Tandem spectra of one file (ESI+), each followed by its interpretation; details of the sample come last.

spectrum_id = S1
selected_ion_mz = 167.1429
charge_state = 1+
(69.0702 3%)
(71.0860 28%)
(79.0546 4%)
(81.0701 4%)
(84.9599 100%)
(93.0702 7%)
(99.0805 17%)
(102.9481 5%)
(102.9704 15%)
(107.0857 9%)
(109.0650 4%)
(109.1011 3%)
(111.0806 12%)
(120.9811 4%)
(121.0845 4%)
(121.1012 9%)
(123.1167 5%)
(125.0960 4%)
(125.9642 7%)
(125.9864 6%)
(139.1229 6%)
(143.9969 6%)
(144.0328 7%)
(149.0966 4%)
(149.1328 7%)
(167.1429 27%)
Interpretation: C11H19O+; most likely C11H18O as [M+H]+. No structure assigned. Eluted at 10.1 min.

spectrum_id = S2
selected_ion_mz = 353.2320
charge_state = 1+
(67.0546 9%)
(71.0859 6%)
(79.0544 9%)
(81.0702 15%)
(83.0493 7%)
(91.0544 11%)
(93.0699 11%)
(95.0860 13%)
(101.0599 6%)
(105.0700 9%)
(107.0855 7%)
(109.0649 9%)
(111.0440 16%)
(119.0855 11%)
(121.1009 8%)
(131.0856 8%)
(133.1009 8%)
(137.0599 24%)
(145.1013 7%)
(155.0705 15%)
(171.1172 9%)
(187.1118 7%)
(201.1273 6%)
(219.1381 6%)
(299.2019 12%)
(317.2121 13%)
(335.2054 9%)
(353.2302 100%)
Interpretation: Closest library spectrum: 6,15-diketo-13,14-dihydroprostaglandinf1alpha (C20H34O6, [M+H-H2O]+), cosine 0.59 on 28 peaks; too weak to name it. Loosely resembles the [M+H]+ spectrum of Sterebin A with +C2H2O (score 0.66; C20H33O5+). Tentative formulas, best first: C20H33O5+, score 0.81. Assuming C20H33O5+: assigned ions: 317.2121 C20H29O3+, 299.2019 C20H27O2+, 219.1381 C14H19O2+, 187.1118 C13H15O+, 171.1172 C13H15+, 155.0705 C8H11O3+, 145.1013 C11H13+, 137.0599 C8H9O2+, 133.1009 C10H13+, 131.0856 C10H11+, 121.1009 C9H13+, 119.0855 C9H11+, 111.0440 C6H7O2+, 109.0649 C7H9O+, 107.0855 C8H11+, 105.0700 C8H9+, 101.0599 C5H9O2+, 95.0860 C7H11+, 93.0699 C7H9+, 91.0544 C7H7+, 83.0493 C5H7O+, 81.0702 C6H9+, 79.0544 C6H7+, 71.0859 C5H11+, 67.0546 C5H7+. Neutral losses: 2 H2O to 317.2121. Eluted at 9.9 min.

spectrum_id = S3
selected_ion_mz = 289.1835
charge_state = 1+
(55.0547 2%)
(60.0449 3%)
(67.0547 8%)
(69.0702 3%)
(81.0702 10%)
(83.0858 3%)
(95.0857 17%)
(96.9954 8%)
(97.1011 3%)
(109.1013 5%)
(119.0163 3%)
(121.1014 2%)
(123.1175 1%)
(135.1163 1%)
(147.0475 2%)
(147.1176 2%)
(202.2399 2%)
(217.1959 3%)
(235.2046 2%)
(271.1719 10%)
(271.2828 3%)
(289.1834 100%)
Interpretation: Neutral losses: H2O to 271.1719. Fragments with one fitting formula: 123.1175 C9H15+, 109.1013 C8H13+, 97.1011 C7H13+, 95.0857 C7H11+, 83.0858 C6H11+, 81.0702 C6H9+, 69.0702 C5H9+, 67.0547 C5H7+, 60.0449 C2H6NO+, 55.0547 C4H7+. Eluted at 9.7 min.

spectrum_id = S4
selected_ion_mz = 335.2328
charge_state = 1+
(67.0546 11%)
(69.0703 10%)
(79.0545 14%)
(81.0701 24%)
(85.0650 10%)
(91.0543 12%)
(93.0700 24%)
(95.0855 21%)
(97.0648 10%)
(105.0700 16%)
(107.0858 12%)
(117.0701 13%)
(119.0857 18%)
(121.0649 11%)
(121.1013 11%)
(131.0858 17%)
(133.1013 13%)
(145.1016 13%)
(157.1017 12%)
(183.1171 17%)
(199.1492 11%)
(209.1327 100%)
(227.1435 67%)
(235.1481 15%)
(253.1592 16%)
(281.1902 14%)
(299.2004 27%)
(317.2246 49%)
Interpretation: Fragments with one fitting formula: 157.1017 C12H13+, 145.1016 C11H13+, 133.1013 C10H13+, 131.0858 C10H11+, 121.1013 C9H13+, 119.0857 C9H11+, 117.0701 C9H9+, 107.0858 C8H11+, 105.0700 C8H9+, 95.0855 C7H11+, 93.0700 C7H9+, 91.0543 C7H7+, 85.0650 C5H9O+, 81.0701 C6H9+, 79.0545 C6H7+, 69.0703 C5H9+, 67.0546 C5H7+. Eluted at 9.6 min.

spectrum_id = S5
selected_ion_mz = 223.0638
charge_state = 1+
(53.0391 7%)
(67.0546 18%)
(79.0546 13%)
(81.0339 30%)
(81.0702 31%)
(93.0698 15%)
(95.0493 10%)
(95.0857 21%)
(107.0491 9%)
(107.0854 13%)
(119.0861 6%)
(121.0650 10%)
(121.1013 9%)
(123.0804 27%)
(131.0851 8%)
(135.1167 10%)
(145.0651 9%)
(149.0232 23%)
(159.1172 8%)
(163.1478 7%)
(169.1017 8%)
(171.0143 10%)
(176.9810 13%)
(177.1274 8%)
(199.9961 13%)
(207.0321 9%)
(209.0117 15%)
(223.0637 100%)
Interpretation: Fragments with one fitting formula: 131.0851 C10H11+, 121.0650 C8H9O+, 119.0861 C9H11+, 107.0854 C8H11+, 95.0857 C7H11+, 95.0493 C6H7O+, 93.0698 C7H9+, 81.0702 C6H9+, 81.0339 C5H5O+, 79.0546 C6H7+, 67.0546 C5H7+, 53.0391 C4H5+. Eluted at 9.7 min.

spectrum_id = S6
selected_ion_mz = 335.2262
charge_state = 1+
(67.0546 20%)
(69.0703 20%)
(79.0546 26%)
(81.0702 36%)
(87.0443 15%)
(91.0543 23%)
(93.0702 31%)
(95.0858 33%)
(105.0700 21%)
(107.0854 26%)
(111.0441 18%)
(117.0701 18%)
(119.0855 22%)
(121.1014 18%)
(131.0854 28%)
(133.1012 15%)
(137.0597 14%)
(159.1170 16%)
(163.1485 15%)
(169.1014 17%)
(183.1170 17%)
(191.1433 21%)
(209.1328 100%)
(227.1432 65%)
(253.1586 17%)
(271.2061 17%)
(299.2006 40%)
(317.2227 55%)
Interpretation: Fragments with one fitting formula: 163.1485 C12H19+, 159.1170 C12H15+, 133.1012 C10H13+, 131.0854 C10H11+, 121.1014 C9H13+, 119.0855 C9H11+, 117.0701 C9H9+, 111.0441 C6H7O2+, 107.0854 C8H11+, 105.0700 C8H9+, 95.0858 C7H11+, 93.0702 C7H9+, 91.0543 C7H7+, 87.0443 C4H7O2+, 81.0702 C6H9+, 79.0546 C6H7+, 69.0703 C5H9+, 67.0546 C5H7+. Eluted at 9.6 min.

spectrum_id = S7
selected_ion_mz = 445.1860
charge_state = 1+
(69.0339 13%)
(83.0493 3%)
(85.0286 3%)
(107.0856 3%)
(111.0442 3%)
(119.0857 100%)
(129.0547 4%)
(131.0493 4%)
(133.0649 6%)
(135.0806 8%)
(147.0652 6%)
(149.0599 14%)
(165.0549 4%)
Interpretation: C24H29O8+; most likely C24H28O8 as [M+H]+. No structure assigned. (p = 0.75). Eluted at 9.6 min.
Annotated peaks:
  165.0549: C9H9O3+
  149.0599: C9H9O2+
  147.0652: C6H11O4+
  135.0806: C9H11O+
  133.0649: C9H9O+
  129.0547: C6H9O3+
  119.0857: C9H11+
  69.0339: C4H5O+

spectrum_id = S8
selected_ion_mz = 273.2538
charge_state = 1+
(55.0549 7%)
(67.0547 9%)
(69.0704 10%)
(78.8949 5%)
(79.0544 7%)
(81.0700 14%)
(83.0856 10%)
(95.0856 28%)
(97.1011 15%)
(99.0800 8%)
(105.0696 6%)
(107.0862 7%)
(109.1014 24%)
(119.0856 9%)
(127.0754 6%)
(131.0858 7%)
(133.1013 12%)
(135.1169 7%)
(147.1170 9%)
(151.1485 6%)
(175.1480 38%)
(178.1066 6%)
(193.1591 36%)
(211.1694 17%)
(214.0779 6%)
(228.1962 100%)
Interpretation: Tentative formulas, best first: C15H33N2O2+, score 0.26. Neutral losses: C2H7N to 228.1962. Fragments with one fitting formula: 151.1485 C11H19+, 109.1014 C8H13+, 97.1011 C7H13+, 95.0856 C7H11+, 83.0856 C6H11+, 81.0700 C6H9+, 69.0704 C5H9+, 67.0547 C5H7+, 55.0549 C4H7+. Eluted at 9.9 min.

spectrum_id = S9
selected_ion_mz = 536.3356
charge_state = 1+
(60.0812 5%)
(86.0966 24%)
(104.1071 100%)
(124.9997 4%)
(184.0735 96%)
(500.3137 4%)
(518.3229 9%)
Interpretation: Tentatively the lipid LPC 18:2;O (C26H50NO8P, [M+H]+). (p = 0.95). Eluted at 10.2 min.
Annotated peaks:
  518.3229: C26H49NO7P+
  184.0735: C5H15NO4P+
  104.1071: C5H14NO+
  86.0966: C5H12N+
  60.0812: C3H10N+

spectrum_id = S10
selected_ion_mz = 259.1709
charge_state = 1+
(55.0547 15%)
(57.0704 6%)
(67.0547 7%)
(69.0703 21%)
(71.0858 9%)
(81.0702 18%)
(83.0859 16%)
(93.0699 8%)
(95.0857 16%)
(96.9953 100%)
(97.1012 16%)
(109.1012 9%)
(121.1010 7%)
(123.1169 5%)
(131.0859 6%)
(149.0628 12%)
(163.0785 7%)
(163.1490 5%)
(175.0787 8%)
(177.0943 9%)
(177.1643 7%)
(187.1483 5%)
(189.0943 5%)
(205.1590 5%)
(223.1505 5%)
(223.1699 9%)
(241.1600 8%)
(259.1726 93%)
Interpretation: Fragments with one fitting formula: 163.1490 C12H19+, 131.0859 C10H11+, 121.1010 C9H13+, 109.1012 C8H13+, 97.1012 C7H13+, 95.0857 C7H11+, 93.0699 C7H9+, 83.0859 C6H11+, 81.0702 C6H9+, 71.0858 C5H11+, 69.0703 C5H9+, 67.0547 C5H7+, 57.0704 C4H9+, 55.0547 C4H7+. Eluted at 9.3 min.

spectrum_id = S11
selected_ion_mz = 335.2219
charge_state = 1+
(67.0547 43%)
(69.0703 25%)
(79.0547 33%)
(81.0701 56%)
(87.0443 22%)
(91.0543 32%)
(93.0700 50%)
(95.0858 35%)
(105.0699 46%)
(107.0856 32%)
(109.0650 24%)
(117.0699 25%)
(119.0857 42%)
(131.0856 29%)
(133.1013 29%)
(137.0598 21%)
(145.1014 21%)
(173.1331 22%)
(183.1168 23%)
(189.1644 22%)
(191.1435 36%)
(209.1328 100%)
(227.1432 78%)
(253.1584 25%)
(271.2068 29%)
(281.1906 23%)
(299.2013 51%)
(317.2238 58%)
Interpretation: The ion is C20H31O4+. (p = 1.00). Eluted at 9.6 min.
Ranked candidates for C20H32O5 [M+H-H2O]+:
  PGI2, CCCCCC(O)C=CC1C(O)CC2OC(=CCCCC(=O)O)CC21: 30%
  something else: 70%
Annotated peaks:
  299.2013: C20H27O2+
  281.1906: C20H25O+
  271.2068: C19H27O+
  253.1584: C18H21O+
  191.1435: C13H19O+
  189.1644: C14H21+
  183.1168: C14H15+
  173.1331: C13H17+
  145.1014: C11H13+
  137.0598: C8H9O2+
  133.1013: C10H13+
  131.0856: C10H11+
  119.0857: C9H11+
  117.0699: C9H9+
  109.0650: C7H9O+
  107.0856: C8H11+
  105.0699: C8H9+
  95.0858: C7H11+
  93.0700: C7H9+
  91.0543: C7H7+
  87.0443: C4H7O2+
  81.0701: C6H9+
  79.0547: C6H7+
  69.0703: C5H9+
  67.0547: C5H7+

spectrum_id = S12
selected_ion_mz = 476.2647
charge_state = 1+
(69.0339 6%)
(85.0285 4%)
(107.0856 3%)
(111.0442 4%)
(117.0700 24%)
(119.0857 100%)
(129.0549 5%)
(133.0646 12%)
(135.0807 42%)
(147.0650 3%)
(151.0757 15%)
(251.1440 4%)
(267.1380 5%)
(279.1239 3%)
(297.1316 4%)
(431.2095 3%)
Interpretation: Best ion formula, uncertain: C26H38NO7+. (p = 0.61). Eluted at 9.4 min.
Annotated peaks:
  267.1380: C18H19O2+
  151.0757: C9H11O2+
  135.0807: C9H11O+
  133.0646: C9H9O+
  129.0549: C6H9O3+
  119.0857: C9H11+
  117.0700: C9H9+
  69.0339: C4H5O+

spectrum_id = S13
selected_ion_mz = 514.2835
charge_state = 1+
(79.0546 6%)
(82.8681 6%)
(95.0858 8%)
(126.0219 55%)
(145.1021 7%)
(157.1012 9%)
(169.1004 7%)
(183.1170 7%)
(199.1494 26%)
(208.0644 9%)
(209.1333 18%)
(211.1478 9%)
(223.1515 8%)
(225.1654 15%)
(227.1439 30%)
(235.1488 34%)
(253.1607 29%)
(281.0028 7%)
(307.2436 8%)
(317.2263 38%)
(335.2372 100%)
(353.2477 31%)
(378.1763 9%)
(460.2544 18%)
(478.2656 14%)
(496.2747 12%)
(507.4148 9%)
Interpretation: [M+H]+ of C26H43NO7S; best candidate, uncertain: 7-oxo-taurodeoxycholate, CC(CCC(=O)NCCS(=O)(=O)O)C1CCC2C3C(=O)CC4CC(O)CCC4(C)C3CC(O)C12C. (p = 0.53). Eluted at 9.9 min.
Ranked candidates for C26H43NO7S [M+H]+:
  7-oxo-taurodeoxycholate, CC(CCC(=O)NCCS(=O)(=O)O)C1CCC2C3C(=O)CC4CC(O)CCC4(C)C3CC(O)C12C: 53%
  something else: 47%
Annotated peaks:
  496.2747: C26H42NO6S+
  460.2544: C26H38NO4S+
  353.2477: C24H33O2+
  335.2372: C24H31O+
  317.2263: C24H29+
  307.2436: C23H31+
  235.1488: C18H19+
  227.1439: C16H19O+
  223.1515: C14H23S+
  211.1478: C16H19+
  209.1333: C16H17+
  208.0644: C7H14NO4S+
  199.1494: C15H19+
  183.1170: C14H15+
  157.1012: C12H13+
  145.1021: C11H13+
  126.0219: C2H8NO3S+
  95.0858: C7H11+
  79.0546: C6H7+

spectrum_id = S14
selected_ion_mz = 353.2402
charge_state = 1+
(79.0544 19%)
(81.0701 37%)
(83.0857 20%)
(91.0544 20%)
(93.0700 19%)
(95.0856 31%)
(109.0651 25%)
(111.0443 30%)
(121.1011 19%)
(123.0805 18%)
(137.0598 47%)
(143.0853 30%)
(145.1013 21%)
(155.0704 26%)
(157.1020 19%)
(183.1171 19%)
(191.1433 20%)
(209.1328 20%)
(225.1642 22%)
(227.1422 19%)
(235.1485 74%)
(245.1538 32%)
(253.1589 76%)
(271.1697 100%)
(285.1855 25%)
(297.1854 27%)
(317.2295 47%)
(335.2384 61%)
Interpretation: Fragments with one fitting formula: 145.1013 C11H13+, 143.0853 C11H11+, 123.0805 C8H11O+, 121.1011 C9H13+, 111.0443 C6H7O2+, 109.0651 C7H9O+, 95.0856 C7H11+, 93.0700 C7H9+, 91.0544 C7H7+, 83.0857 C6H11+, 81.0701 C6H9+, 79.0544 C6H7+. Eluted at 9.6 min.

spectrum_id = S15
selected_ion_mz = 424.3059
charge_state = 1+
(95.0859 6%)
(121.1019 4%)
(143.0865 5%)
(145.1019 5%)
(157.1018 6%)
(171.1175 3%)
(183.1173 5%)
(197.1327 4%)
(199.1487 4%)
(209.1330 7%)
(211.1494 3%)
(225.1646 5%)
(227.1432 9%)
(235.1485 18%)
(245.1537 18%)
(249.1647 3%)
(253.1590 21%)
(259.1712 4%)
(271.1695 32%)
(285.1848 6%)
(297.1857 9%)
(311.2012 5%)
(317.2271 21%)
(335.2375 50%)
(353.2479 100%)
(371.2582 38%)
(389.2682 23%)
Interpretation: [M+NH4]+ of C24H38O5; best candidate, uncertain: 7-Ketodeoxycholic acid, CC(CCC(=O)O)C1CCC2C3C(=O)CC4CC(O)CCC4(C)C3CC(O)C12C. Likely class: Steroids and steroid derivatives. (p = 0.66). Eluted at 9.6 min.
Ranked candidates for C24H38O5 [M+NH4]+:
  7-Ketodeoxycholic acid, CC(CCC(=O)O)C1CCC2C3C(=O)CC4CC(O)CCC4(C)C3CC(O)C12C: 66%
  something else: 34%
Annotated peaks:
  389.2682: C24H37O4+
  371.2582: C24H35O3+
  353.2479: C24H33O2+
  335.2375: C24H31O+
  311.2012: C21H27O2+
  227.1432: C16H19O+
  225.1646: C17H21+
  209.1330: C16H17+
  199.1487: C15H19+
  183.1173: C14H15+
  157.1018: C12H13+
  145.1019: C11H13+
  143.0865: C11H11+
  95.0859: C7H11+

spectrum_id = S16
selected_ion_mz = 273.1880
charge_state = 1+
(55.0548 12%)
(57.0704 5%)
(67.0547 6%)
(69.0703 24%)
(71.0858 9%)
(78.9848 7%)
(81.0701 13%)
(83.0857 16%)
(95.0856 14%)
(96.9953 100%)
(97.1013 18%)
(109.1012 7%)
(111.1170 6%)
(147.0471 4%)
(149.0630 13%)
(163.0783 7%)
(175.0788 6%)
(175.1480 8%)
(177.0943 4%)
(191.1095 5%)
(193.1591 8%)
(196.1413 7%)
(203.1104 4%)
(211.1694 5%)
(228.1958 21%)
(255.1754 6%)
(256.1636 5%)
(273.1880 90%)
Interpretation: Fragments with one fitting formula: 111.1170 C8H15+, 109.1012 C8H13+, 97.1013 C7H13+, 95.0856 C7H11+, 83.0857 C6H11+, 81.0701 C6H9+, 71.0858 C5H11+, 69.0703 C5H9+, 67.0547 C5H7+, 57.0704 C4H9+, 55.0548 C4H7+. Eluted at 10.0 min.

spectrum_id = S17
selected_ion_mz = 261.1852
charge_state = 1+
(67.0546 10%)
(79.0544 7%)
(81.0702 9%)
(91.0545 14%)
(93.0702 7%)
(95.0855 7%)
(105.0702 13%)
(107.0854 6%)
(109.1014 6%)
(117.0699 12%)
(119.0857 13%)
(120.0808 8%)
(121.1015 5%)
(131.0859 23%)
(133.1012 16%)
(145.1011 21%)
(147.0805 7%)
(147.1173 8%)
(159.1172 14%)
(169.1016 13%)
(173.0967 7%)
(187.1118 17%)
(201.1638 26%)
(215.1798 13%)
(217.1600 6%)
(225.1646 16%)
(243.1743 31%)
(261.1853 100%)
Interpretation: Neutral losses: H2O to 243.1743, 2 H2O to 225.1646, CH2O2 to 215.1798, C2H4O2 to 201.1638. Fragments with one fitting formula: 159.1172 C12H15+, 147.1173 C11H15+, 145.1011 C11H13+, 133.1012 C10H13+, 131.0859 C10H11+, 121.1015 C9H13+, 119.0857 C9H11+, 117.0699 C9H9+, 109.1014 C8H13+, 107.0854 C8H11+, 105.0702 C8H9+, 95.0855 C7H11+, 93.0702 C7H9+, 91.0545 C7H7+, 81.0702 C6H9+, 79.0544 C6H7+, 67.0546 C5H7+. Eluted at 9.6 min.

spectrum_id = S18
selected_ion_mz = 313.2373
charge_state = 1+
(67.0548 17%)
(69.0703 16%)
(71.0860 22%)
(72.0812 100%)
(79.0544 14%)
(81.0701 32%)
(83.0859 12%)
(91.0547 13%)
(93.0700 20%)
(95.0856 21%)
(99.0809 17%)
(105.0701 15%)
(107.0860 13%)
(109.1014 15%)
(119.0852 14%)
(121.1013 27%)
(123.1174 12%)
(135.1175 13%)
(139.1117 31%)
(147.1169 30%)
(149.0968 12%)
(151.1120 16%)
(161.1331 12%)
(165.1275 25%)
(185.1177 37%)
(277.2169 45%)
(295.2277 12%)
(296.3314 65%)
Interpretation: The ion is C18H33O4+. (p = 1.00). Eluted at 9.6 min.
Annotated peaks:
  295.2277: C18H31O3+
  277.2169: C18H29O2+
  185.1177: C10H17O3+
  165.1275: C11H17O+
  161.1331: C12H17+
  151.1120: C10H15O+
  149.0968: C10H13O+
  147.1169: C11H15+
  139.1117: C9H15O+
  135.1175: C10H15+
  123.1174: C9H15+
  121.1013: C9H13+
  119.0852: C9H11+
  109.1014: C8H13+
  107.0860: C8H11+
  105.0701: C8H9+
  99.0809: C6H11O+
  95.0856: C7H11+
  93.0700: C7H9+
  91.0547: C7H7+
  83.0859: C6H11+
  81.0701: C6H9+
  79.0544: C6H7+
  71.0860: C5H11+
  69.0703: C5H9+
  67.0548: C5H7+

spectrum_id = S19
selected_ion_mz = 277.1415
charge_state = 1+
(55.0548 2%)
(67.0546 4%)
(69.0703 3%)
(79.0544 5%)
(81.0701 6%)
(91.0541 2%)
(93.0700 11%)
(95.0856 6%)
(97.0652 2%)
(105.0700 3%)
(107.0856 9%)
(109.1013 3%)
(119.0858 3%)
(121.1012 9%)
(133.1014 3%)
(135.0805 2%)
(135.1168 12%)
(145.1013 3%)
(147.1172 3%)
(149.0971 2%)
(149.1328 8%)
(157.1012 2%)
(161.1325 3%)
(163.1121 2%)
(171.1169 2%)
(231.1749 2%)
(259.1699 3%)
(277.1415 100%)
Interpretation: C14H22NaO4+; most likely C14H22O4 as [M+Na]+. No structure assigned. (p = 0.88). Eluted at 10.1 min.
Annotated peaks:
  277.1415: precursor
  171.1169: C13H15+
  163.1121: C11H15O+
  161.1325: C12H17+
  157.1012: C12H13+
  149.1328: C11H17+
  149.0971: C10H13O+
  147.1172: C11H15+
  145.1013: C11H13+
  135.1168: C10H15+
  135.0805: C9H11O+
  133.1014: C10H13+
  121.1012: C9H13+
  119.0858: C9H11+
  109.1013: C8H13+
  107.0856: C8H11+
  105.0700: C8H9+
  97.0652: C6H9O+
  95.0856: C7H11+
  93.0700: C7H9+
  91.0541: C7H7+
  81.0701: C6H9+
  79.0544: C6H7+
  69.0703: C5H9+
  67.0546: C5H7+
  55.0548: C4H7+

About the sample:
Species: Bacteroides thetaiotaomicron
Mass spectrometer: Q Exactive
Sample: medium: PSB; strain: VPI-5482; extract: C18 SPE, methanol-water (1:1); treatment: Beef extract; time: 72 h; method: C18 reverse phase, positive mode, Q Exactive
Title: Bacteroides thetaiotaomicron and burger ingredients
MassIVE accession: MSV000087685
